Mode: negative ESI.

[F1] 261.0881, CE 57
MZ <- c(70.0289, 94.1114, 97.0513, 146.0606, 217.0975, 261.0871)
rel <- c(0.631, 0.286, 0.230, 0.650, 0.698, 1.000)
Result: Tentatively O=C(O)CC1NC(=O)C(Cc2ccccc2)NC1=O or a related isomer (C13H14N2O4, [M-H]-). tR 91 s.
Peak assignments: 70.0289: C3H4NO- | 146.0606: C9H8NO- | 217.0975: C12H13N2O2- loss of CO2 | 261.0871: precursor
Candidates for C13H14N2O4 [M-H]-, with the chance of each: O=C(O)CC1NC(=O)C(Cc2ccccc2)NC1=O 53% | 2-(2,5-dioxo-1-phenethylimidazolidin-4-yl)acetic acid, O=C(O)CC1NC(=O)N(CCc2ccccc2)C1=O 3% | other 44%

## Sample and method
Instrument: Thermo Q Exactive HF hybrid Orbitrap
Material: bacterial growth medium
Treatment: Zacopridehydrochloridehydrate
Dose: 20 µM
Run type: medium control
Medium: Brain Heart Infusion
Data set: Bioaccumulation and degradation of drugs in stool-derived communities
